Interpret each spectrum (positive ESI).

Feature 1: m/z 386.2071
369.1826; 100.0 <C19H30O5P+ (NH3 lost)>
313.1205; 91.3 <C15H22O5P+ (C4H11N lost)>
386.2084; 13.0 <precursor>
257.0575; 9.4 <C11H14O5P+>
83.0505; 7.6 <C5H7O+>
175.0153; 5.1 <C6H8O4P+>
227.0468; 3.2
Assignment: Best ion formula, uncertain: C19H33NO5P+. It comes off at 0.9 min.

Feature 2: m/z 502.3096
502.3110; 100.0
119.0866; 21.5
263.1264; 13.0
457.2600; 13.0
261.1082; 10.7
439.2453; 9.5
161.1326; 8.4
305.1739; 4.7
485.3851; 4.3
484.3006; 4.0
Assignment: Precursor loses H2O to 484.3006. Small ions: 119.0866 C9H11+. Formula: undetermined. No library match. It comes off at 1.0 min.

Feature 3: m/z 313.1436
149.0225; 100.0 <C8H5O3+>
91.0559; 75.2 <C7H7+>
313.1403; 26.6 <precursor>
205.0885; 20.5
215.1428; 7.4 <C15H19O+ (C4H2O3 lost)>
65.0437; 4.1
98.9833; 3.4
53.9110; 2.5
Assignment: [M+H]+ of C19H20O4; probably Benzyl butyl phthalate, CCCCOC(=O)c1ccccc1C(=O)OCc1ccccc1 or a near isomer. It comes off at 1.1 min.
Structure candidates for C19H20O4 [M+H]+, most likely first: Benzyl butyl phthalate, CCCCOC(=O)c1ccccc1C(=O)OCc1ccccc1: 0.48; not listed: 0.52

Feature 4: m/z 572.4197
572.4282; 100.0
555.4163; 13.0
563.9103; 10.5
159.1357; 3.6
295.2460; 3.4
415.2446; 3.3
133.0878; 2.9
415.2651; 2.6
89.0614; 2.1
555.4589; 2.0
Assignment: Formula: undetermined. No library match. It comes off at 1.2 min.

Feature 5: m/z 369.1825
313.1201; 100.0 <C17H17N2O4+ (C4H8 lost)>
369.1852; 66.8 <precursor>
83.0493; 16.1 <C5H7O+>
175.0135; 8.8
257.0567; 8.6 <C13H9N2O4+>
227.0367; 5.3
Assignment: Best ion formula, uncertain: C21H25N2O4+. It comes off at 0.8 min.

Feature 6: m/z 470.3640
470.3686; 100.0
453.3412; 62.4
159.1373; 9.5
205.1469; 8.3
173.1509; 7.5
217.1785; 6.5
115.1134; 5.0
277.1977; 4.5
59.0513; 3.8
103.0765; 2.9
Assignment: Precursor loses NH3 to 453.3412. Small ions: 115.1134 C7H15O+. Formula: undetermined. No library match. It comes off at 0.8 min.

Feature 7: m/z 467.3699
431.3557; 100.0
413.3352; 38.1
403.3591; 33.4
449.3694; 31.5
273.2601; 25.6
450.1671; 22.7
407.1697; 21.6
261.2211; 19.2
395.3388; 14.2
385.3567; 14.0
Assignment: Best ion formula, uncertain: C28H51O5+. This scan alone may not settle the call. It comes off at 1.1 min.

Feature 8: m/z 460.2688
460.2682; 100.0 <precursor>
415.2098; 68.0 <C24H31O6+ (C2H7N lost)>
119.0859; 50.3 <C9H11+>
281.1384; 20.7 <C15H21O5+>
187.1145; 19.6
135.0807; 16.6 <C9H11O+>
159.1174; 13.0 <C12H15+>
425.2339; 11.8 <C26H33O5+ (H2O + NH3 lost)>
133.0645; 6.0 <C9H9O+>
193.1213; 5.8 <C12H17O2+>
Assignment: Likely formula C26H34O6 ([M+NH4]+, ion C26H38NO6+). This scan alone may not settle the call. It comes off at 1.2 min.

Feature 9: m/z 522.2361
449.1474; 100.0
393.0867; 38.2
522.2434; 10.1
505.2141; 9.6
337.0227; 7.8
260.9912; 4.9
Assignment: Candidate ion formulas, none certain: C23H40NO10S+, score 0.18. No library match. It comes off at 1.0 min.

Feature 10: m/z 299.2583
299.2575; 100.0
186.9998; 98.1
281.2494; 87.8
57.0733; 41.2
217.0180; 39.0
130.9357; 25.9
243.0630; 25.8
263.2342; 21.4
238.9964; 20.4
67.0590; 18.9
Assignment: Best ion formula, uncertain: C18H35O3+. It comes off at 1.1 min.

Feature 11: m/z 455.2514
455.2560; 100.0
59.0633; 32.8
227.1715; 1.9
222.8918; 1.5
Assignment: Ion formula C26H35N2O5+; adduct and structure open. Another ion of the same compound would help confirm this. It comes off at 1.0 min.

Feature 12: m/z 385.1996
133.0658; 100.0 <C9H9O+>
251.1283; 33.3 <C14H19O4+>
385.2020; 7.6 <precursor>
105.0702; 6.8 <C8H9+>
251.1528; 3.7
59.0629; 3.6
235.1427; 3.6
332.2633; 2.8
Assignment: Likely formula C23H28O5 ([M+H]+, ion C23H29O5+). It comes off at 1.0 min.

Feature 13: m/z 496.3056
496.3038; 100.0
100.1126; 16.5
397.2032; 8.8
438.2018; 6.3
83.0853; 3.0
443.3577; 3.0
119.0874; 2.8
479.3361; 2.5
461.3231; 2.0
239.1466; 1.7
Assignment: Small ions: 100.1126 C6H14N+, 83.0853 C6H11+. Formula: undetermined. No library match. It comes off at 0.9 min.

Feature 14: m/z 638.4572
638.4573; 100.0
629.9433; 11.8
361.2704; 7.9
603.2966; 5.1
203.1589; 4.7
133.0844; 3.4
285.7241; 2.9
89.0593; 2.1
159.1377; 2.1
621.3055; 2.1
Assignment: Small ions: 89.0593 C4H9O2+. Formula: undetermined. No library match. It comes off at 0.9 min.

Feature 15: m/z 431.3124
431.3179; 100.0 <precursor>
395.2924; 38.5 <C27H39O2+ (2 H2O lost)>
133.0660; 28.0 <C9H9O+>
413.3062; 17.1 <C27H41O3+ (H2O lost)>
297.1448; 15.6
414.2045; 14.9
237.0807; 13.4
415.2165; 13.0
119.0852; 7.8 <C9H11+>
195.0383; 5.5
Assignment: Best ion formula, uncertain: C27H43O4+. It comes off at 0.8 min.

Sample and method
Sample origin: Homo sapiens
Time: 3 months
Method: positive mode
Treatment: aromatase inhibitor therapy
Material: serum
Clinical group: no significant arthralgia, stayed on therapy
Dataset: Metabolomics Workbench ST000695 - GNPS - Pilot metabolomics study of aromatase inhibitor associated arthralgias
